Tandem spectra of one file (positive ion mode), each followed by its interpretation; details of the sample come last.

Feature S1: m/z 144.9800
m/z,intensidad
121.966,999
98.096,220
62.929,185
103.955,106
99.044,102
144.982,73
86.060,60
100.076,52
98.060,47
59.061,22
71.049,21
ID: No confident match or formula. Retention 2.9 min.

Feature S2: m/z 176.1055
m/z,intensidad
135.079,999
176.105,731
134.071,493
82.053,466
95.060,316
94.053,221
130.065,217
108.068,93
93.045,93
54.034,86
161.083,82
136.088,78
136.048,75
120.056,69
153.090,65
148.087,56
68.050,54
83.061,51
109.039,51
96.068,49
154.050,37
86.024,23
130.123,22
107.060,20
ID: Low-mass fragments fit 148.087 C8H10N3+, 134.071 C7H8N3+, 130.065 C9H8N+, 120.056 C6H6N3+, 68.050 C4H6N+, 54.034 C3H4N+. Possible markers: 130.065 (indole methylene). Retention 2.9 min.

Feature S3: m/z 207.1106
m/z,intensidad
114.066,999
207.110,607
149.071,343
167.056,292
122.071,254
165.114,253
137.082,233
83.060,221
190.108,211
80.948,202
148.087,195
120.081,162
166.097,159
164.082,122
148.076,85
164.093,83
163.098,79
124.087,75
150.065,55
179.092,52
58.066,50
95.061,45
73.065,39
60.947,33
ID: Tentative composition C9H16N2NaO2+. This ion alone may not settle the call. Retention 3.0 min.

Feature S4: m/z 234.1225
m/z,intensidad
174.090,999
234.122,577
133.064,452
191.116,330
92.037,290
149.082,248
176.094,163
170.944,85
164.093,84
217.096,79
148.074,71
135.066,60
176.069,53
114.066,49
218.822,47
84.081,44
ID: Neutral losses: HNCO to 191.116. Low-mass fragments fit 164.093 C7H10N5+. Retention 3.0 min.

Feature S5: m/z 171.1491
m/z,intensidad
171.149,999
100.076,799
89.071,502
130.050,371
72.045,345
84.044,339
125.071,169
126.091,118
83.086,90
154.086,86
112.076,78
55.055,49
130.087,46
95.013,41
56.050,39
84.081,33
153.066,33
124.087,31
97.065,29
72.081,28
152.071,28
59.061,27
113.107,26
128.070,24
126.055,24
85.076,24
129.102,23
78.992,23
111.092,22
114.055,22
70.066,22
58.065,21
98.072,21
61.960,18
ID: Tentatively 3-Cyclohexyl-1,1-dimethylurea, CN(C)C(=O)NC1CCCCC1 or a related isomer (C9H18N2O, [M+H]+). Estimated probability 0.55. Retention 2.8 min.
Assigned peaks: 55.055 C4H7+; 56.050 C3H6N+; 72.045 C3H6NO+ (loss of C6H13N); 83.086 C6H11+ (loss of C3H8N2O); 84.044 C4H6NO+ (loss of C5H13N); 84.081 C5H10N+ (loss of C4H9NO); 89.071 C3H9N2O+ (loss of C6H10); 100.076 C5H10NO+ (loss of C4H9N); 112.076 C6H10NO+ (loss of C3H9N); 126.091 C7H12NO+ (loss of C2H7N); 171.149 C9H19N2O+ precursor
Ranked candidates for C9H18N2O [M+H]+: 3-Cyclohexyl-1,1-dimethylurea, CN(C)C(=O)NC1CCCCC1: 0.27; none of these: 0.73

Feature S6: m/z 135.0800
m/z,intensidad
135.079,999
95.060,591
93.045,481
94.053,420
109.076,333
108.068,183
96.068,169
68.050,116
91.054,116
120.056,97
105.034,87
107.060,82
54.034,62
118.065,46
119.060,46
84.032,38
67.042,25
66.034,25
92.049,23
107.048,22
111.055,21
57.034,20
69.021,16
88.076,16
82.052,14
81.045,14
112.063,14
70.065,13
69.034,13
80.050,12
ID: Tentative composition C9H11O+. This spectrum alone may not be enough to confirm it. Retention 3.0 min.

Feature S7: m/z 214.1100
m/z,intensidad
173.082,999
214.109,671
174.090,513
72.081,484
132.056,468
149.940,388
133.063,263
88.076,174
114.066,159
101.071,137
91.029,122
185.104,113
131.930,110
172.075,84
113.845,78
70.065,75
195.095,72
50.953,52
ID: Low-mass fragments fit 132.056 C7H6N3+, 91.029 C5H3N2+, 72.081 C4H10N+, 70.065 C4H8N+. Retention 3.1 min.

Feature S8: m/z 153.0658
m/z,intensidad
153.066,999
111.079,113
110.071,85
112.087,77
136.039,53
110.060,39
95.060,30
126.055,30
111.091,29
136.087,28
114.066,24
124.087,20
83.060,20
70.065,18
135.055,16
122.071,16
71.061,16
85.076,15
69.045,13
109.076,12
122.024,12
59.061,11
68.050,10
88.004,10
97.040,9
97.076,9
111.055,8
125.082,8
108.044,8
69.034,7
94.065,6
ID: The ion is C7H9N2O2+. Retention 3.0 min.

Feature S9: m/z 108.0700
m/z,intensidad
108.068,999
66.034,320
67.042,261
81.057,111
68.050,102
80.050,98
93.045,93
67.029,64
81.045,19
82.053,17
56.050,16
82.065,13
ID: Low-mass fragments fit 93.045 C5H5N2+, 81.045 C4H5N2+, 80.050 C5H6N+, 68.050 C4H6N+, 67.029 C3H3N2+, 66.034 C4H4N+. Retention 3.0 min.

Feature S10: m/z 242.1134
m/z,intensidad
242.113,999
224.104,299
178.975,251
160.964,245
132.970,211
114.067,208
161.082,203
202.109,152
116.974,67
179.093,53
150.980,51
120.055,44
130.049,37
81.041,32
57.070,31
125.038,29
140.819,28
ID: Likely inorganic or metal-containing ion. A better scan would help confirm this. Estimated probability 0.78. Retention 3.0 min.

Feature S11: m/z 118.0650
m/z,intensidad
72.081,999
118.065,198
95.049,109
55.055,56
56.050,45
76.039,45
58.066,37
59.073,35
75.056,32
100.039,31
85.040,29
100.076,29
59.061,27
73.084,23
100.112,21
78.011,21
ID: The ion is C8H8N+. Much of the strong signal is not assigned to this ion. Retention 3.1 min.

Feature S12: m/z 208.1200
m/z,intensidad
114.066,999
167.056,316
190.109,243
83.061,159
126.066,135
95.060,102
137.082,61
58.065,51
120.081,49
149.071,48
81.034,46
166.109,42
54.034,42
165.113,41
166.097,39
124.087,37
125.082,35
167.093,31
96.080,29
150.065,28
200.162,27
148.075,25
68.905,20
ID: Ion C9H14N5O+, likely [M+H]+ of C9H13N5O; structure open. Estimated probability 0.83. Retention 3.0 min.
Assigned peaks: 54.034 C3H4N+; 58.065 C3H8N+; 81.034 C5H5O+; 83.061 C4H7N2+; 95.060 C5H7N2+; 114.066 C4H8N3O+ (loss of C5H6N2); 126.066 C5H8N3O+ (loss of C4H6N2); 137.082 C6H9N4+ (loss of C3H5NO); 149.071 C8H9N2O+ (loss of CH5N3); 165.113 C8H13N4+ (loss of HNCO); 166.109 C7H12N5+ (loss of C2H2O); 190.109 C9H12N5+ (loss of H2O)

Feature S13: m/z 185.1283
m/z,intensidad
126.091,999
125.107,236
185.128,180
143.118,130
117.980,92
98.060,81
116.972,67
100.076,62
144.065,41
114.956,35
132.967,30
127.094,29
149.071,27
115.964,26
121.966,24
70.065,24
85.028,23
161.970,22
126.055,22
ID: Ion C9H17N2O2+, likely [M+H]+ of C9H16N2O2; structure open. Estimated probability 0.88. Retention 2.9 min.
Assigned peaks: 98.060 C5H8NO+ (loss of C4H9NO); 100.076 C5H10NO+ (loss of C4H7NO); 125.107 C7H13N2+ (loss of C2H4O2); 126.091 C7H12NO+ (loss of C2H5NO); 143.118 C7H15N2O+ (loss of C2H2O); 185.128 C9H17N2O2+ precursor
Ranked candidates for C9H16N2O2 [M+H]+: N-[3-(2-oxopyrrolidin-1-yl)propyl]acetamide, CC(=O)NCCCN1CCCC1=O: 0.54; none of these: 0.46

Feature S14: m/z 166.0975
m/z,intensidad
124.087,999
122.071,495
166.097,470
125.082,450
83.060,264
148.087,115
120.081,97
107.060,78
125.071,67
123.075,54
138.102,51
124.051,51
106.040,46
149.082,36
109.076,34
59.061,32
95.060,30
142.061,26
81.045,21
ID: Ion C8H12N3O+, likely [M+H]+ of C8H11N3O; structure open. Estimated probability 0.87. Retention 2.8 min.
Assigned peaks: 83.060 C4H7N2+ (loss of C4H5NO); 106.040 C5H4N3+ (loss of C3H8O); 107.060 C6H7N2+ (loss of C2H5NO); 122.071 C6H8N3+ (loss of C2H4O); 124.051 C5H6N3O+ (loss of C3H6); 124.087 C6H10N3+ (loss of C2H2O); 125.071 C6H9N2O+ (loss of C2H3N); 138.102 C7H12N3+ (loss of CO); 148.087 C8H10N3+ (loss of H2O); 166.097 C8H12N3O+ precursor
Ranked candidates for C8H11N3O [M+H]+: N-[(2-methylpyrimidin-4-yl)methyl]acetamide, CC(=O)NCc1ccnc(C)n1: 0.05; CC(=O)Cc1cnc(C)nc1N (in silico): 0.05; Cc1ncc(CCC=O)c(N)n1 (in silico): 0.03; none of these: 0.87

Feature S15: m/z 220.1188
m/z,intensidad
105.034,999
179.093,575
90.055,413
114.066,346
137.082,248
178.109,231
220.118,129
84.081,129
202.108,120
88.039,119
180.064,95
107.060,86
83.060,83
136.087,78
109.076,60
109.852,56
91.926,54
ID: Tentative composition C10H14N5O+. This ion alone may not settle the call. Estimated probability 0.78. Retention 2.8 min.
Assigned peaks: 83.060 C4H7N2+; 84.081 C5H10N+; 105.034 C7H5O+; 107.060 C6H7N2+; 109.076 C6H9N2+; 114.066 C4H8N3O+; 136.087 C7H10N3+ (loss of C3H4N2O); 137.082 C6H9N4+ (loss of C4H5NO); 178.109 C8H12N5+ (loss of C2H2O); 179.093 C8H11N4O+ (loss of C2H3N); 202.108 C10H12N5+ (loss of H2O); 220.118 C10H14N5O+ precursor

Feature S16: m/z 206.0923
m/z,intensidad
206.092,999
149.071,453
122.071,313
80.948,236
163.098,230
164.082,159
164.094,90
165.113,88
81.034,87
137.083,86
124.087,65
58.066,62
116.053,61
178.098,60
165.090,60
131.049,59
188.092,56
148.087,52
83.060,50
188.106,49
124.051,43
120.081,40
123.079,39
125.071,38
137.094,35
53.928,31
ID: Tentative composition C10H12N3O2+. Estimated probability 0.57. Retention 3.0 min.
Assigned peaks: 58.066 C3H8N+; 81.034 C5H5O+; 83.060 C4H7N2+; 120.081 C8H10N+ (loss of C2H2N2O2); 122.071 C6H8N3+ (loss of C4H4O2); 124.051 C5H6N3O+ (loss of C5H6O); 124.087 C6H10N3+ (loss of C4H2O2); 125.071 C6H9N2O+ (loss of C4H3NO); 131.049 C9H7O+ (loss of CH5N3O); 137.083 C8H11NO+•; 148.087 C8H10N3+ (loss of C2H2O2); 149.071 C8H9N2O+ (loss of C2H3NO); 164.082 C8H10N3O+ (loss of C2H2O); 164.094 C9H12N2O+•; 165.090 C8H11N3O+•; 178.098 C9H12N3O+ (loss of CO); 206.092 C10H12N3O2+ precursor

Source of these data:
MS platform: Q Exactive
Sample: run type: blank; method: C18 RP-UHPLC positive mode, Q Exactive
Title: SEED Grants - - Urine
Tags: GNPS, Urine, SEED Grants, Metabolomics
Repository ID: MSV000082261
